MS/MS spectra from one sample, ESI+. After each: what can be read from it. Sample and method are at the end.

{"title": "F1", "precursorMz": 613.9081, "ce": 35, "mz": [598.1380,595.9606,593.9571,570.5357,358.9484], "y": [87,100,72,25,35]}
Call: Reads as inorganic or metal-containing ion. The spectrum may be mixed. Retention 33.2 min.

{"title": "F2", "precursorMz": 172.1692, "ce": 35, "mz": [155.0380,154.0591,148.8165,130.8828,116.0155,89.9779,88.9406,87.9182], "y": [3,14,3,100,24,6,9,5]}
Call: Tentative composition C10H22NO+. This scan alone may not settle the call. Some main peaks are unassigned, so the spectrum may be mixed. Retention 33.2 min.

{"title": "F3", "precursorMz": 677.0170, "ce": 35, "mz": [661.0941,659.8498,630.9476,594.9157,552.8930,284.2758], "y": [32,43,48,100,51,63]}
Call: Reads as inorganic or metal-containing ion. Retention 33.4 min.

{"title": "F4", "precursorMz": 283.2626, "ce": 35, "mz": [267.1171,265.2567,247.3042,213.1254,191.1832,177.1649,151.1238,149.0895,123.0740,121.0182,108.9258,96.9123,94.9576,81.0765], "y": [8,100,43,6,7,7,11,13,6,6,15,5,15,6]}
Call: Tentative composition C18H35O2+. Some main peaks are unassigned, so the spectrum may be mixed. Retention 33.5 min.

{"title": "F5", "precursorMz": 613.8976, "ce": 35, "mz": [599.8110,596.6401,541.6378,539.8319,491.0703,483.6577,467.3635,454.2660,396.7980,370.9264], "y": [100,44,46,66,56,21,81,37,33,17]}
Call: Reads as inorganic or metal-containing ion. The spectrum may be mixed. Retention 33.5 min.

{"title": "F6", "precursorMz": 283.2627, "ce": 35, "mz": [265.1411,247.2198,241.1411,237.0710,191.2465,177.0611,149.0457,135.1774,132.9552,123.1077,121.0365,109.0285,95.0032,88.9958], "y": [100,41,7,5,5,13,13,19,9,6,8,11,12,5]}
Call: No formula scored well. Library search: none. Retention 34.0 min.

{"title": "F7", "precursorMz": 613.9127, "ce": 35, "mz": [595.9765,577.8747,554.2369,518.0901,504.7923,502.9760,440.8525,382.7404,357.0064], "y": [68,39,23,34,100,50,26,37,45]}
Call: Reads as inorganic or metal-containing ion. Retention 34.1 min.

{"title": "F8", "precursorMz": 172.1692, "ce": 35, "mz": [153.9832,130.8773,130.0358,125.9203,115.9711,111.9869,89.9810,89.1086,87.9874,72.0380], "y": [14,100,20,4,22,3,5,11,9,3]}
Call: Tentative composition C10H22NO+. Some main peaks are unassigned, so the spectrum may be mixed. The spectrum may be mixed. Retention 34.1 min.

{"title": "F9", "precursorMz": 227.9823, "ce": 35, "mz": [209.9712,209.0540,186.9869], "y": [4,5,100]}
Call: Reads as inorganic or metal-containing ion. The spectrum may be mixed. Retention 34.7 min.

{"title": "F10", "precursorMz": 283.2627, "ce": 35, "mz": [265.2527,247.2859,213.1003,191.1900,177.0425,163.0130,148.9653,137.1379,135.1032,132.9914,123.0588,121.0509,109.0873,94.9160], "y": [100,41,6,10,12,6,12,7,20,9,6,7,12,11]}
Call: Precursor loses H2O to 265.2527. Ion C18H35O2+, likely [M+H]+ of C18H34O2; structure open. Some main peaks are unassigned, so the spectrum may be mixed. Retention 34.8 min.

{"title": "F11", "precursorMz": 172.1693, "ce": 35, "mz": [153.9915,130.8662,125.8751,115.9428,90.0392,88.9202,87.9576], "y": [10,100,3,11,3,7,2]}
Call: Tentative composition C10H22NO+. This scan alone may not settle the call. Some main peaks are unassigned, so the spectrum may be mixed. Retention 35.0 min.

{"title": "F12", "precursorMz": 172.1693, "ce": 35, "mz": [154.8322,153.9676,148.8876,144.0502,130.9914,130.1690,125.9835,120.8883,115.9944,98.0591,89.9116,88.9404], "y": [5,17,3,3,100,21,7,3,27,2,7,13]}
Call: Tentative composition C10H22NO+. Some main peaks are unassigned, so the spectrum may be mixed. The spectrum may be mixed. Retention 35.4 min.

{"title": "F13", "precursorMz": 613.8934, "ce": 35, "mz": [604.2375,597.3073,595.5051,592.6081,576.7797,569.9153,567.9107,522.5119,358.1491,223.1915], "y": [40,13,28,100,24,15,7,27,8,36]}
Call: Reads as inorganic or metal-containing ion. The spectrum may be mixed. Retention 35.6 min.

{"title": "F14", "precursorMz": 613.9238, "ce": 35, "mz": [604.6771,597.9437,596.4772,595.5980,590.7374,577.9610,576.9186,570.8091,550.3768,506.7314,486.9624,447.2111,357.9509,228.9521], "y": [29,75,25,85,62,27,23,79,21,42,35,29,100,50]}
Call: Reads as inorganic or metal-containing ion. The spectrum may be mixed. Retention 35.9 min.

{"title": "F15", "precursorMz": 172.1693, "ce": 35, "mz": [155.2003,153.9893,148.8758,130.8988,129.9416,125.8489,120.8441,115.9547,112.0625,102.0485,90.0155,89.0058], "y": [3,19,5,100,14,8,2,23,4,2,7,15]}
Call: Tentative composition C10H22NO+. Some main peaks are unassigned, so the spectrum may be mixed. The spectrum may be mixed. Retention 36.2 min.

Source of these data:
Acquired on: LTQ-FT (Thermo Fisher Scientific)
This injection: blank injection
Dataset: LC-MS analysis of parsley
